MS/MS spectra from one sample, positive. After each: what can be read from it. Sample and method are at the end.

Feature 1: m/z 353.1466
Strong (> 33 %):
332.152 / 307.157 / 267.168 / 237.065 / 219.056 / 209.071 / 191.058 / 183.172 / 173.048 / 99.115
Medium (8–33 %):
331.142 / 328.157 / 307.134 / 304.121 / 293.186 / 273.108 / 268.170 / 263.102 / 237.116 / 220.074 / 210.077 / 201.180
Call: Best ion formula, uncertain: C20H21N2O4+. A better scan would help confirm this. Retention time: 54 s.
Annotated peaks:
- 209.071 C13H9N2O+
- 210.077 C10H12NO4+
- 237.065 C14H9N2O2+
- 263.102 C13H15N2O4+

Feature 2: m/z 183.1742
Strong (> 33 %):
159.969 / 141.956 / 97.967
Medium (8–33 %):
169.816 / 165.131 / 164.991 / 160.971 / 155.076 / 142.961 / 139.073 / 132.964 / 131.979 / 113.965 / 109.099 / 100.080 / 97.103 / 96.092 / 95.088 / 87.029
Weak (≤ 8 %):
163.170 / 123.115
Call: Best ion formula, uncertain: C12H23O+. The call may need more than this one scan. Some main peaks are unassigned, so the spectrum may be mixed. Retention time: 56 s.

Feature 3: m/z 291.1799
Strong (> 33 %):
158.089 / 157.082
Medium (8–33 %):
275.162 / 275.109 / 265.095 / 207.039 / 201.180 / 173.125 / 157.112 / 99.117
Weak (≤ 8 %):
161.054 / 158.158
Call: Best ion formula, uncertain: C12H28NaO6+. Another ion of the same compound would help confirm this. Some main peaks are unassigned, so the spectrum may be mixed. Retention time: 51 s.

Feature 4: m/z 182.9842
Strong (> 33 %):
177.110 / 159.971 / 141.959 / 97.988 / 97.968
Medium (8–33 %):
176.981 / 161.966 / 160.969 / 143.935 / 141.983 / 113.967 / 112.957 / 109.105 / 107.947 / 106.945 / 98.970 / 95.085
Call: Likely inorganic or metal-containing ion. A better scan would help confirm this. Retention time: 51 s.

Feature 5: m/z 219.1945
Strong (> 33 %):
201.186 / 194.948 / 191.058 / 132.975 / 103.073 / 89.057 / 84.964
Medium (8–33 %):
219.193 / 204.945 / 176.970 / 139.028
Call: Best ion formula, uncertain: C12H27O3+. A better scan would help confirm this. Some main peaks are unassigned, so the spectrum may be mixed. Retention time: 88 s.

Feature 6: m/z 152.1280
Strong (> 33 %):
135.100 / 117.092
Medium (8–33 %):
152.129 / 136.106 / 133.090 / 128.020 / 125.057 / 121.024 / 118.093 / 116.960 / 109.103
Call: Best ion formula, uncertain: C6H18NO3+. Some main peaks are unassigned, so the spectrum may be mixed. Retention time: 51 s.

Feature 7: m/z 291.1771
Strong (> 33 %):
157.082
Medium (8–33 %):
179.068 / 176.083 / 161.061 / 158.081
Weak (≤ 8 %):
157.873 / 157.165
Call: Best ion formula, uncertain: C12H28NaO6+. Another ion of the same compound would help confirm this. Some main peaks are unassigned, so the spectrum may be mixed. Retention time: 54 s.

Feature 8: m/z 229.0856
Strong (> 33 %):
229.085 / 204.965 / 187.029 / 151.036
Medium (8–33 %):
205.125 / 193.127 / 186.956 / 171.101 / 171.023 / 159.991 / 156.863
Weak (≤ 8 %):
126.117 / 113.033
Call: Best ion formula, uncertain: C14H13O3+. A better scan would help confirm this. Some main peaks are unassigned, so the spectrum may be mixed. Retention time: 73 s.

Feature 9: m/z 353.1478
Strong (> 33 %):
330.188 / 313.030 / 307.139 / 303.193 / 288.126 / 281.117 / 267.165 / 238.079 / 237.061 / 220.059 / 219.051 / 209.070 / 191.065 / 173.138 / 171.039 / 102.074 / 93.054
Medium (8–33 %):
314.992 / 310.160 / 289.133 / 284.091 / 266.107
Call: Best ion formula, uncertain: C20H21N2O4+. A better scan would help confirm this. Some main peaks are unassigned, so the spectrum may be mixed. Retention time: 72 s.

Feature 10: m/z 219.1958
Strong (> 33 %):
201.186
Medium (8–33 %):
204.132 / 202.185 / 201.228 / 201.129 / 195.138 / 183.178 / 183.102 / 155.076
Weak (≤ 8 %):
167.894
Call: Best ion formula, uncertain: C12H27O3+. Some main peaks are unassigned, so the spectrum may be mixed. Retention time: 79 s.

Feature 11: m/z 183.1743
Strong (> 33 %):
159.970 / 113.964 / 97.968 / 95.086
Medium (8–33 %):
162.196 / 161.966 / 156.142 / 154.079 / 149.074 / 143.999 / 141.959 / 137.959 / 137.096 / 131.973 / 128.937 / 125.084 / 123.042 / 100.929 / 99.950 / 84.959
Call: Best ion formula, uncertain: C12H23O+. The call may need more than this one scan. Some main peaks are unassigned, so the spectrum may be mixed. Retention time: 65 s.

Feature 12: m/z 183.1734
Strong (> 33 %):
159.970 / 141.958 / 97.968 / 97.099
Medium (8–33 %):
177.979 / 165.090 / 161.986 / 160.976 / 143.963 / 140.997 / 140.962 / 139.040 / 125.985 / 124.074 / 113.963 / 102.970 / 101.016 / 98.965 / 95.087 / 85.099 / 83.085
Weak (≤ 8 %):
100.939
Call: Best ion formula, uncertain: C12H23O+. Another ion of the same compound would help confirm this. Some main peaks are unassigned, so the spectrum may be mixed. Retention time: 84 s.

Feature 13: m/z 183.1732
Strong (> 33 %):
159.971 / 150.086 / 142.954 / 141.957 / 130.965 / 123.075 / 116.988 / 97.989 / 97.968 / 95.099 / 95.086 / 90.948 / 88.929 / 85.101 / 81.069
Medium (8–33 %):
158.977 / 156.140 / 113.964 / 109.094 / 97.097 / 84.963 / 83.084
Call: Best ion formula, uncertain: C12H23O+. The call may need more than this one scan. Some main peaks are unassigned, so the spectrum may be mixed. Retention time: 58 s.

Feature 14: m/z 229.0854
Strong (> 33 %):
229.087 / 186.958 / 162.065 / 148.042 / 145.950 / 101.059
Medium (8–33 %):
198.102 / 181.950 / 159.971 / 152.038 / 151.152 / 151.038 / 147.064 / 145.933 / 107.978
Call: Ion formula C14H13O3+; adduct and structure open. A better scan would help confirm this. Some main peaks are unassigned, so the spectrum may be mixed. Retention time: 64 s.

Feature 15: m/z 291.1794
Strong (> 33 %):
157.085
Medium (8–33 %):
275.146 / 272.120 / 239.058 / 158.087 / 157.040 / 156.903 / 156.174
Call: Small ions: 156.174 C10H22N+. Ranked ion formulas (unconfirmed): C14H27O6+ (28% of fragment height). Retention time: 62 s.

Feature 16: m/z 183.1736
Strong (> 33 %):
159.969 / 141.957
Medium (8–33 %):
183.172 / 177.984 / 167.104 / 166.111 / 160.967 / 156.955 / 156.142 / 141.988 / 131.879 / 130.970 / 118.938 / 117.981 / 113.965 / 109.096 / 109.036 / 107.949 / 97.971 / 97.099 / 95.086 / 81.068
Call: Best ion formula, uncertain: C12H23O+. The call may need more than this one scan. Some main peaks are unassigned, so the spectrum may be mixed. Retention time: 67 s.

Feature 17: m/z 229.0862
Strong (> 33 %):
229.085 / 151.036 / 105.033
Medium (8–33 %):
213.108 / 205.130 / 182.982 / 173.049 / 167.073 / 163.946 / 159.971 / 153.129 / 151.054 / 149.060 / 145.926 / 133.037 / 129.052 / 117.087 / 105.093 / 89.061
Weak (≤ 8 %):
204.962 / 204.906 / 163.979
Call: Best ion formula, uncertain: C14H13O3+. Some main peaks are unassigned, so the spectrum may be mixed. Retention time: 71 s.

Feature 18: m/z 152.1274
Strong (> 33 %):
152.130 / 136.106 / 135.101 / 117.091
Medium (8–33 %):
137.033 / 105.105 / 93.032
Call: Ion C6H18NO3+, likely [M+NH4]+ of C6H14O3; structure open. A better scan would help confirm this. Retention time: 50 s.
Annotated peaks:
- 117.091 C6H13O2+
- 135.101 C6H15O3+
Possible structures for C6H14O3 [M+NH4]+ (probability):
- 1,1'-oxydi-2-propanol, CC(O)COCC(C)O (0.11)
- 2-(2-Ethoxyethoxy)ethanol, CCOCCOCCO (0.09)
- other (0.80)

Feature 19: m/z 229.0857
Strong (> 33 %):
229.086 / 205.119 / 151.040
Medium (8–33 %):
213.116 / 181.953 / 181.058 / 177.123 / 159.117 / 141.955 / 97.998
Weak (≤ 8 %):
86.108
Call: Best ion formula, uncertain: C14H13O3+. Retention time: 74 s.

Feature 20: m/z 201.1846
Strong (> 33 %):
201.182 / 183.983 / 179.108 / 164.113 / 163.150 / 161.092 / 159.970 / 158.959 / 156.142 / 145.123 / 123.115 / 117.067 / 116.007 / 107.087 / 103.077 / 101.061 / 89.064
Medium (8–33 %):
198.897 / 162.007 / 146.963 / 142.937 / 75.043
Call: Neutral losses: C4H8 to 145.123. Small ions: 101.061 C5H9O2+, 75.043 C3H7O2+. Retention time: 81 s.

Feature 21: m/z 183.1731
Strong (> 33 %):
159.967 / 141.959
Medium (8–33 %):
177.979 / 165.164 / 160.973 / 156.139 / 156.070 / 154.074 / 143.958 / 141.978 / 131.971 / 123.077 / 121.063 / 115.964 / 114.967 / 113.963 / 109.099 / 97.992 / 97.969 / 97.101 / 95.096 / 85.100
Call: Best ion formula, uncertain: C12H23O+. The call may need more than this one scan. Some main peaks are unassigned, so the spectrum may be mixed. Retention time: 55 s.

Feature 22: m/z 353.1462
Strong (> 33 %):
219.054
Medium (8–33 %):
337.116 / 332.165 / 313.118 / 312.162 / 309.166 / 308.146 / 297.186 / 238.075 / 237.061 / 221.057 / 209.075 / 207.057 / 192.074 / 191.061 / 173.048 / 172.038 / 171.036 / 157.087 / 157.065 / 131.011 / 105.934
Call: Ranked ion formulas (unconfirmed): C15H21N4O6+ (77% of fragment height). Retention time: 58 s.

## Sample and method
Organism listed for the study: Homo sapiens
Mass spectrometer: maXis
Study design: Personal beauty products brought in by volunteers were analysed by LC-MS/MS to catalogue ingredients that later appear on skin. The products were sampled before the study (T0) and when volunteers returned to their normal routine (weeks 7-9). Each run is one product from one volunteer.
This injection: material: personal beauty product; method: UPLC-Q-TOF maXis positive mode
Data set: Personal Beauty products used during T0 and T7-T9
